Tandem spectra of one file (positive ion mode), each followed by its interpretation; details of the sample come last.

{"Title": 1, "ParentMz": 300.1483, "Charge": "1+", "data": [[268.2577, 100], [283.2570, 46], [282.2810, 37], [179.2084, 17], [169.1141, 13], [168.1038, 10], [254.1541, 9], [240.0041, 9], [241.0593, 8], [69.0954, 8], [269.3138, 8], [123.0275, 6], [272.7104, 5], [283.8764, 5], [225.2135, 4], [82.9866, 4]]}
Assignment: Tentative composition C14H23ClN3O2+. This scan alone may not settle the call. Much of the strong signal is not assigned to this ion. Retention 109 s.

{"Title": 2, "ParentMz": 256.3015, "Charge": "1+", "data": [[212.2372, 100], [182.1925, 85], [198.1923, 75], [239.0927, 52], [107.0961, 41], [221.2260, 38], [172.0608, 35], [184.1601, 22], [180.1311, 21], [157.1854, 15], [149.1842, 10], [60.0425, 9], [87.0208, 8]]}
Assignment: Tentative composition C17H38N+. Much of the strong signal is not assigned to this ion. Retention 416 s.

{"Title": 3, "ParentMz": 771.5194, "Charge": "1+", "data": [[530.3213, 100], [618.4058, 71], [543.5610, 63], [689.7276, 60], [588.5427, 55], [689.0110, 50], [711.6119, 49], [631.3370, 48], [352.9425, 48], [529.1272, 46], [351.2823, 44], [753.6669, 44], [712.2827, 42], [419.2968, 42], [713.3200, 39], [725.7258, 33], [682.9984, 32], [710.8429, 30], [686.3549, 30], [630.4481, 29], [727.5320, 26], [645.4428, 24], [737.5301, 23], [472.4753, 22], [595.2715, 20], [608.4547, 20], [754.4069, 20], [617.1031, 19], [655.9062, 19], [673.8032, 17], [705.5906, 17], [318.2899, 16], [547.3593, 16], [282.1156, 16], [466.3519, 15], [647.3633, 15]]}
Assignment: Mass differences fit H2S to 737.5301, CO2 to 727.5320. No formula scored well. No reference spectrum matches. Retention 556 s.

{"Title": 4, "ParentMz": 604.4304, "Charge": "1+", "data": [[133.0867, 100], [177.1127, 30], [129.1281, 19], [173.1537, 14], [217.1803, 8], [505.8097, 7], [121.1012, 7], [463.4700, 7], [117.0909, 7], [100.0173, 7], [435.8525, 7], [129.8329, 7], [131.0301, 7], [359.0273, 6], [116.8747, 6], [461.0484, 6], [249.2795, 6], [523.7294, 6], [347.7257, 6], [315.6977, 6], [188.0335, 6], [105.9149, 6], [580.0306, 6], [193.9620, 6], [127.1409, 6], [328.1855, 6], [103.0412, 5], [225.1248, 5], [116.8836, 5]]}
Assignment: Small ions: 133.0867 C6H13O3+, 129.1281 C8H17O+, 121.1012 C9H13+. Commonly read as 133.0867 (polyethylene glycol unit), though other structures fit. No formula scored well. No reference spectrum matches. Retention 203 s.

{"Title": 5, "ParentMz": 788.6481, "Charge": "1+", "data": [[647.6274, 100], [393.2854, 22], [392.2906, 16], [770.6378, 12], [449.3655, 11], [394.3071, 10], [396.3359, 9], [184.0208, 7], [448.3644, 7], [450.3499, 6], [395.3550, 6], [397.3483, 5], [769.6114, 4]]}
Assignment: Tentative composition C45H89NO7P+. What was isolated is the M+2 isotope of that ion. (p = 0.83). Retention 1501 s.

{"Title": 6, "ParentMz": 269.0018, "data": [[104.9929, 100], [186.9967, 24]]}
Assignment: Probably not a sample metabolite as such: salt cluster ion, C6H9O6Na4+. (p = 0.97). Retention 170 s.

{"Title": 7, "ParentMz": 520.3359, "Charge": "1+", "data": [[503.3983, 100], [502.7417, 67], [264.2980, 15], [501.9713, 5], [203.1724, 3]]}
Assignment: Tentative composition C22H50NO12+. This scan alone may not settle the call. Much of the strong signal is not assigned to this ion. Retention 159 s.

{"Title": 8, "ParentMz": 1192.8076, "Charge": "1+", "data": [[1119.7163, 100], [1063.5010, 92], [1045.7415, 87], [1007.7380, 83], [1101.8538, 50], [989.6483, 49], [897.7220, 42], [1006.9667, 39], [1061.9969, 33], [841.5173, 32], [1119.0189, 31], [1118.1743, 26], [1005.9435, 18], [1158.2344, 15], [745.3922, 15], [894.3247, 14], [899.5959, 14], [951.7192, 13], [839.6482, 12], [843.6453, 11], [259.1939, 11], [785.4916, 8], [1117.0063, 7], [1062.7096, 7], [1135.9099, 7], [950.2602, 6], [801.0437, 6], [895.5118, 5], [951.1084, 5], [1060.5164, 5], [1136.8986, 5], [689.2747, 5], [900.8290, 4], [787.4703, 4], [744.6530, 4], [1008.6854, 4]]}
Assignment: Tentative composition C58H106N13O13+. (p = 0.58). Retention 1129 s.
Fragment ions: m/z 259.1939 C15H23N4+ | m/z 745.3922 C35H53N8O10+ | m/z 1119.7163 C54H95N12O13+ (loss of C4H11N)

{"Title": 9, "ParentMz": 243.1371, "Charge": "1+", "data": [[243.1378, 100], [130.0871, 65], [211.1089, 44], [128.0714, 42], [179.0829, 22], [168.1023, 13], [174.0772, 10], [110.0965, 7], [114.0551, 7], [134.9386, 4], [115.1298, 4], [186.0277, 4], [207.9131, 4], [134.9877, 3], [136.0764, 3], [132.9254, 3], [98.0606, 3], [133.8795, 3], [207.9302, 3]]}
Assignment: Small ions: 110.0965 C7H12N+. No formula scored well. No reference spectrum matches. Retention 181 s.

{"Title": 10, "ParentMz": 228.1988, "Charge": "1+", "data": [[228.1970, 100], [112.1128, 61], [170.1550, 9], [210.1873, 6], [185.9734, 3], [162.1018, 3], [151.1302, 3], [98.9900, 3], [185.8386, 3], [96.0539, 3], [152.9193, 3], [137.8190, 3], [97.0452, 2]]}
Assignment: Mass differences fit H2O to 210.1873. Small ions: 170.1550 C10H20NO+. No formula scored well. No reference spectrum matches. Retention 176 s.

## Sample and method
Species: Homo sapiens
MS platform: LTQ Orbitrap Velos
Strain: HEK293T
Time: 48 h
Material: cells
Title: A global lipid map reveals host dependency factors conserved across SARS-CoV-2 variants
